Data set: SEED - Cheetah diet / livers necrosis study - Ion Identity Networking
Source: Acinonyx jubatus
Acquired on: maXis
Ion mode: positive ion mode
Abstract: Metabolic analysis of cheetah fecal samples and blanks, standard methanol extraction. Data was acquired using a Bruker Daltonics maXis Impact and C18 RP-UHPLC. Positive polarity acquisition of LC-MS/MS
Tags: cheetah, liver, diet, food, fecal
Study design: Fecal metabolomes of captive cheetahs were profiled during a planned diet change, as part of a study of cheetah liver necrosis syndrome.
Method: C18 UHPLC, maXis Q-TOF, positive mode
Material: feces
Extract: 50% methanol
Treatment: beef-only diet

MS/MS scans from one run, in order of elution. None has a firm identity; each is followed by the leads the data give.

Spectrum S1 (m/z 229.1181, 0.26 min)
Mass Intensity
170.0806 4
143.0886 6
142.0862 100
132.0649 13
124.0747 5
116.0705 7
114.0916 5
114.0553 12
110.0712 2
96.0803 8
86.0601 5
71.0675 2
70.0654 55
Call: C10H17N2O4+; most likely C10H16N2O4 as [M+H]+. No structure assigned. Likely class: Carboxylic acids and derivatives.
Annotated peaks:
  142.0862 C7H12NO2+ (loss of C3H5NO2)
  132.0649 C5H10NO3+ (loss of C5H7NO)
  124.0747 C7H10NO+
  116.0705 C5H10NO2+
  114.0916 C6H12NO+
  114.0553 C5H8NO2+
  96.0803 C6H10N+
  86.0601 C4H8NO+
  70.0654 C4H8N+

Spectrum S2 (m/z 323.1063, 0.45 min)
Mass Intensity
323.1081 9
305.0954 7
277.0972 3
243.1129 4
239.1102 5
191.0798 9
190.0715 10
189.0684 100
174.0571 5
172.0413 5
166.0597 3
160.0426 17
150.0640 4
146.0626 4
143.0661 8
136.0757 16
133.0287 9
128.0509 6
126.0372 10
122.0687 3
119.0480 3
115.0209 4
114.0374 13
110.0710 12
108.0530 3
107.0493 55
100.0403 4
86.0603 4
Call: Tentative composition C15H19N2O4S+.
Annotated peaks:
  323.1081 precursor
  305.0954 C15H17N2O3S+ (loss of H2O)
  243.1129 C14H15N2O2+ (loss of CH4O2S)
  239.1102 C13H19O2S+ (loss of C2N2O2)
  189.0684 C7H13N2O2S+
  174.0571 C7H12NO2S+
  160.0426 C6H10NO2S+
  146.0626 C6H12NOS+
  136.0757 C8H10NO+
  133.0287 C8H5O2+
  126.0372 C6H8NS+
  114.0374 C5H8NS+
  107.0493 C7H7O+

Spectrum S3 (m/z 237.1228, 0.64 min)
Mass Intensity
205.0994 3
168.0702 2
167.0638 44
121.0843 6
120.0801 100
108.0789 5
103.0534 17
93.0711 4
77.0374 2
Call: C12H17N2O3+; most likely C12H16N2O3 as [M+H]+. No structure assigned. Likely class: Carboxylic acids and derivatives. A better scan would help confirm this.
Annotated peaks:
  120.0801 C8H10N+
  103.0534 C8H7+

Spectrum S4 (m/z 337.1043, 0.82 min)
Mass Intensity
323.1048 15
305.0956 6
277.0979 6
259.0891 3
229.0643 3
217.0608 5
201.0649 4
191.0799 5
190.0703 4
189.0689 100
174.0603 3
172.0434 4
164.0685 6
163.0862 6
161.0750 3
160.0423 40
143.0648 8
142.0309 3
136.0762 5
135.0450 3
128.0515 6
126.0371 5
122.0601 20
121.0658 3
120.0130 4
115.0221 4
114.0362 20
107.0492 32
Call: Small ions: 122.0601 C7H8NO+, 107.0492 C7H7O+.

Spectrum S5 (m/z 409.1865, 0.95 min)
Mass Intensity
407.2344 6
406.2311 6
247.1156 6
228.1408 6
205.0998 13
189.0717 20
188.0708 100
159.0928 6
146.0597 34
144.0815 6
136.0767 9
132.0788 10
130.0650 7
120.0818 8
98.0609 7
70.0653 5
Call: Tentatively Tryptophan, NC(Cc1c[nH]c2ccccc12)C(=O)O (C11H12N2O2, [2M+H]+). Likely class: Indoles and derivatives. Another ion of the same compound would help confirm this.
Annotated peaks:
  188.0708 C11H10NO2+
  146.0597 C9H8NO+
  144.0815 C10H10N+
  130.0650 C9H8N+
  98.0609 C5H8NO+
  70.0653 C4H8N+

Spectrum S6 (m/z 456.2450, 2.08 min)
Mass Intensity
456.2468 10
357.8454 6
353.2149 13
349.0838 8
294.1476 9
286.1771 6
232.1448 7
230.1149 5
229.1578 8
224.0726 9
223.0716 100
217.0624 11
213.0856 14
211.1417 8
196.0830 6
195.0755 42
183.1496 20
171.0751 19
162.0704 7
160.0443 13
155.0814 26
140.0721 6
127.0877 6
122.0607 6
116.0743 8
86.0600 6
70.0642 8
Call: Tentative composition C20H34N5O7+. Another ion of the same compound would help confirm this.
Annotated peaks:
  456.2468 precursor
  232.1448 C13H18N3O+
  229.1578 C16H21O+
  223.0716 C10H11N2O4+
  213.0856 C7H11N5O3+•
  196.0830 C7H10N5O2+
  195.0755 C9H11N2O3+
  183.1496 C10H19N2O+
  171.0751 C5H9N5O2+•
  155.0814 C7H11N2O2+
  122.0607 C7H8NO+
  86.0600 C4H8NO+
  70.0642 C4H8N+

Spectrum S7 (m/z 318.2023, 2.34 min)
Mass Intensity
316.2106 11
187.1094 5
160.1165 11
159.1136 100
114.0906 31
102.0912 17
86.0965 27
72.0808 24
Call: C14H28N3O5+; most likely C14H27N3O5 as [M+H]+. No structure assigned.

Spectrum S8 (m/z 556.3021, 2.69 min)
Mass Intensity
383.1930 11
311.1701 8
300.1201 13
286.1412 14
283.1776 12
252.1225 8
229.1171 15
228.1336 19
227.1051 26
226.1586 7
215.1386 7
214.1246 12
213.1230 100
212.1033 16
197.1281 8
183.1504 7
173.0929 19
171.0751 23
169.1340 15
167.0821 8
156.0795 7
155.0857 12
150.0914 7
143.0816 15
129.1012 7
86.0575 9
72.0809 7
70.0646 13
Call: Small ions: 155.0857 C12H11+, 150.0914 C9H12NO+, 143.0816 C6H11N2O2+, 72.0809 C4H10N+, 70.0646 C4H8N+.
